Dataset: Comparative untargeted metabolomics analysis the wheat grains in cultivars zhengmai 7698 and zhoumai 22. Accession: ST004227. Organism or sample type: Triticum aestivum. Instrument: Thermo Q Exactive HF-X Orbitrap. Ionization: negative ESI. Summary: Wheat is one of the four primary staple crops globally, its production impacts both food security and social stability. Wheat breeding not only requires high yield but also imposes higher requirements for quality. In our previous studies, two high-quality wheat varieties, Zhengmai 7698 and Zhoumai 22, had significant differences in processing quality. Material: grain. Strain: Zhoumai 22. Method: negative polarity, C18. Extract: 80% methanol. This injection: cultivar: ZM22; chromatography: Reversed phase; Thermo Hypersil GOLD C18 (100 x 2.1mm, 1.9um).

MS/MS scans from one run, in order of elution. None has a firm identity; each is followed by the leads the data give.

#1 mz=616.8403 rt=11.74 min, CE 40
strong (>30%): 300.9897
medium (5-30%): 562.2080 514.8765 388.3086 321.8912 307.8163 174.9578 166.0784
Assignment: Reads as inorganic or metal-containing ion. A better scan would help confirm this. (p = 0.78)

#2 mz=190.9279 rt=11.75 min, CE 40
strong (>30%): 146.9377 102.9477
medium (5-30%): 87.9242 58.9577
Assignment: Reads as inorganic or metal-containing ion. (p = 0.80)

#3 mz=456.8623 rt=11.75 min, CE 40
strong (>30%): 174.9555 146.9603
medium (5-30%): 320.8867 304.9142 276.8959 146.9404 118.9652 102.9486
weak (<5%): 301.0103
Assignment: Reads as inorganic or metal-containing ion. (p = 0.80)

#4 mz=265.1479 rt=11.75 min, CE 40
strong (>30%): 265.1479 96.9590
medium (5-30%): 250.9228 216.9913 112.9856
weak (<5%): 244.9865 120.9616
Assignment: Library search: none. Formula candidates: C12H25O4S- (score 0.17, explains 25%).

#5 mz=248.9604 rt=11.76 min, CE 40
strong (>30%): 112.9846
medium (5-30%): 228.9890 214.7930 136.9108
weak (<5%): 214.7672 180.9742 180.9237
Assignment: Probably not a sample metabolite as such: salt cluster ion, C4O4F6Na-. A better scan would help confirm this. (p = 0.95)

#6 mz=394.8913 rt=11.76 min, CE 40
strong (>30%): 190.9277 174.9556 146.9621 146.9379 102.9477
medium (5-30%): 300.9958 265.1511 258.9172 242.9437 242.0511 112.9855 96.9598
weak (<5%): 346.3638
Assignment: Reads as inorganic or metal-containing ion. (p = 0.80)

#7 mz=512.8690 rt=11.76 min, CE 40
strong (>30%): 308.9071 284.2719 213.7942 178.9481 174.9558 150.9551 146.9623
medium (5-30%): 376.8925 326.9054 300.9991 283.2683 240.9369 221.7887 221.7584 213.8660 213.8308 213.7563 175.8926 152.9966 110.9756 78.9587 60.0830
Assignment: Reads as inorganic or metal-containing ion. (p = 0.80)

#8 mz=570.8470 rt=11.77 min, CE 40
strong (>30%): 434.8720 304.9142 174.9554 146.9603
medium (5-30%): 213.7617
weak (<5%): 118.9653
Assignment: Reads as inorganic or metal-containing ion. (p = 0.80)

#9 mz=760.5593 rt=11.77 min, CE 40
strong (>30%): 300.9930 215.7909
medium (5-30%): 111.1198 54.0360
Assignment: Best ion formula, uncertain: C41H78NO11-. A better scan would help confirm this. Much of the strong signal is not assigned to this ion.

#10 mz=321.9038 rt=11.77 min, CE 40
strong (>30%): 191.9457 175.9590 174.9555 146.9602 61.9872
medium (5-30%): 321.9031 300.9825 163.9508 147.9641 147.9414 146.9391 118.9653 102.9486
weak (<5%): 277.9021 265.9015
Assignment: Reads as inorganic or metal-containing ion. (p = 0.80) The spectrum may be mixed.

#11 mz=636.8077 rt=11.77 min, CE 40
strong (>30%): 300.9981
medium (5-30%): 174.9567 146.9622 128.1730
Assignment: Reads as inorganic or metal-containing ion. A better scan would help confirm this. (p = 0.78)

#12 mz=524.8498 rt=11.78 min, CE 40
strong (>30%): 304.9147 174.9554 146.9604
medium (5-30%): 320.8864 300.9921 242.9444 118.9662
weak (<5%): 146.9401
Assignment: Reads as inorganic or metal-containing ion. (p = 0.80)

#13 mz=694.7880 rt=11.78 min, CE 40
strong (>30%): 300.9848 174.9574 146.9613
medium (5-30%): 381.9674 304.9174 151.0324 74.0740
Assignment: Reads as inorganic or metal-containing ion. (p = 0.80)

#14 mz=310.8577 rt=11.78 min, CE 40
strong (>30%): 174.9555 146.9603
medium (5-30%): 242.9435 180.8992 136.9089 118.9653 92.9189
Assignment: Reads as inorganic or metal-containing ion. (p = 0.80) The spectrum may be mixed.

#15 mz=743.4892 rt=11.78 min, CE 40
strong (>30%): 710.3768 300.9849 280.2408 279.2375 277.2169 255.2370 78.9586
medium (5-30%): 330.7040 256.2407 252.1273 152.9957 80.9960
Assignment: Best ion formula, uncertain: C40H72O10P-. A better scan would help confirm this. Much of the strong signal is not assigned to this ion.

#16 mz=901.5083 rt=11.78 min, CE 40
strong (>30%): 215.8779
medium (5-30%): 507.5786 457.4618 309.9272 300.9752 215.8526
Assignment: Best ion formula, uncertain: C46H78O15P-. Another ion of the same compound would help confirm this. Much of the strong signal is not assigned to this ion.

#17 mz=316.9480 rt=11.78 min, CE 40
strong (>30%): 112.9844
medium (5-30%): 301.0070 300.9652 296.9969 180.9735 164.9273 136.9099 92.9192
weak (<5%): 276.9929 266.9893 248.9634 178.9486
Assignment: Reads as inorganic or metal-containing ion. (p = 0.80)

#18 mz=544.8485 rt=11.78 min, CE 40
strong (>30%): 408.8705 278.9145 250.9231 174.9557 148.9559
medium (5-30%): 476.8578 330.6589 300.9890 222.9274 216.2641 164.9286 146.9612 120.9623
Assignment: Reads as inorganic or metal-containing ion. (p = 0.80)

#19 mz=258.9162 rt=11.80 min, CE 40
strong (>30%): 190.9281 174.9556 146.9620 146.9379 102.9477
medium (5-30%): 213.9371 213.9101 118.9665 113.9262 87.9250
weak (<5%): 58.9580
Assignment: Reads as inorganic or metal-containing ion. (p = 0.80)
